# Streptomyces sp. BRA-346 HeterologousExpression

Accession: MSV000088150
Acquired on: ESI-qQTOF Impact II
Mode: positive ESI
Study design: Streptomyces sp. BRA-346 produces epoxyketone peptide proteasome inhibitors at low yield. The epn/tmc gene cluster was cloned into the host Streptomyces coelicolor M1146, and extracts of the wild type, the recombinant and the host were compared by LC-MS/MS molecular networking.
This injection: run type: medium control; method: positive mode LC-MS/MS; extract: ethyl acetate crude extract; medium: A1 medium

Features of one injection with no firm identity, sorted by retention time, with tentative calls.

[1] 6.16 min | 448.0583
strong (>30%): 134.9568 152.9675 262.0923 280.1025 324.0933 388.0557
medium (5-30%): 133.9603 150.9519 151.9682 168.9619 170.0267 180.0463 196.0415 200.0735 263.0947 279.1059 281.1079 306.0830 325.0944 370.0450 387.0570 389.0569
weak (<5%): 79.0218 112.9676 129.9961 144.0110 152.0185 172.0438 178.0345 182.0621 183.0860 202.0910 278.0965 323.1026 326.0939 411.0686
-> Likely iron adduct ion: FeC12H26NO11S+.

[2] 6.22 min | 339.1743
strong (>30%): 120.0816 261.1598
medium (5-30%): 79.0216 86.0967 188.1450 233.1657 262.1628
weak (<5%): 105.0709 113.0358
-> Ranked ion formulas (unconfirmed): C17H27N2O3S+ (score 0.75, explains 83%). The first would be C17H26N2O3S as [M+H]+. Under C17H27N2O3S+: main product ions: 261.1598 C15H21N2O2+, 233.1657 C14H21N2O+, 188.1450 C13H18N+, 120.0816 C8H10N+, 86.0967 C5H12N+, 79.0216 C2H7OS+.

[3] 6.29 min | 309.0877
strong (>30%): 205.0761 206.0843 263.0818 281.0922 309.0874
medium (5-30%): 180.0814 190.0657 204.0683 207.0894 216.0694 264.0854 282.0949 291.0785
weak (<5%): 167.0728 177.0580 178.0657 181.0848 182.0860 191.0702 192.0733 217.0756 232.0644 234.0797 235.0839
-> Tentatively Flazin, O=C(O)c1cc2c([nH]c3ccccc32)c(-c2ccc(CO)o2)n1 (C17H12N2O4, [M+H]+).
Peak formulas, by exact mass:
- 180.0814 = C13H10N+ loss of C4H3NO4
- 190.0657 = C14H8N+ loss of C3H5NO4
- 205.0761 = C14H9N2+ loss of C3H4O4
- 206.0843 = C14H10N2+•
- 263.0818 = C16H11N2O2+ loss of CH2O2
- 281.0922 = C16H13N2O3+ loss of CO
- 291.0785 = C17H11N2O3+ loss of H2O
- 309.0874 = C17H13N2O4+ precursor
Chance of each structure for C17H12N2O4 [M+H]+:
- 0.52 Flazin, O=C(O)c1cc2c([nH]c3ccccc32)c(-c2ccc(CO)o2)n1
- 0.03 O=C1c2ncccc2-c2[nH]c(=O)c3cc(CO)c(CO)cc3c21
- 0.45 not listed

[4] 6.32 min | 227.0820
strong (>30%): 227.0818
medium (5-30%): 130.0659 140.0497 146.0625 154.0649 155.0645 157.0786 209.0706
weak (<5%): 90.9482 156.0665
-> Best ion formula, uncertain: C13H11N2O2+.

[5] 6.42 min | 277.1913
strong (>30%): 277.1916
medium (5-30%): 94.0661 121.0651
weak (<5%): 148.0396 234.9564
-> Best ion formula, uncertain: C16H25N2O2+.
Peak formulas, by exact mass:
- 94.0661 = C6H8N+ loss of C10H17NO2
- 121.0651 = C8H9O+ loss of C8H16N2O
- 148.0396 = C8H6NO2+ loss of C8H19N
- 277.1916 = C16H25N2O2+ precursor

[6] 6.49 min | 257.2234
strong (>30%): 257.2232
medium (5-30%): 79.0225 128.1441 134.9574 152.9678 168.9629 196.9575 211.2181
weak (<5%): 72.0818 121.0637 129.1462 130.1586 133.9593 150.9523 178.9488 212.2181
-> Best ion formula, uncertain: C14H29N2O2+.

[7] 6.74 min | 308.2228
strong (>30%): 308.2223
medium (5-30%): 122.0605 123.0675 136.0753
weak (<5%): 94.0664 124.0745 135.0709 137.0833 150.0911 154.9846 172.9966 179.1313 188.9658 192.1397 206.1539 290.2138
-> Losses from the precursor: H2O to 290.2138. By mass alone: 122.0605 C7H8NO+.

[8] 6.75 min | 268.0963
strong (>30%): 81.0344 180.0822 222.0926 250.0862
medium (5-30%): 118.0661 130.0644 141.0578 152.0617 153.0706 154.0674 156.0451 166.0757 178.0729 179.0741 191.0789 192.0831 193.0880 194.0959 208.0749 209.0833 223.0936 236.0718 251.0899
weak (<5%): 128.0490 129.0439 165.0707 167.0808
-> Likely formula C16H13NO3 ([M+H]+, ion C16H14NO3+).
Peak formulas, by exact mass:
- 81.0344 = C5H5O+ loss of C11H9NO2
- 118.0661 = C8H8N+ loss of C8H6O3
- 153.0706 = C12H9+ loss of C4H5NO3
- 156.0451 = C10H6NO+ loss of C6H8O2
- 165.0707 = C13H9+ loss of C3H5NO3
- 180.0822 = C13H10N+ loss of C3H4O3
- 222.0926 = C15H12NO+ loss of CH2O2
- 236.0718 = C15H10NO2+ loss of CH4O
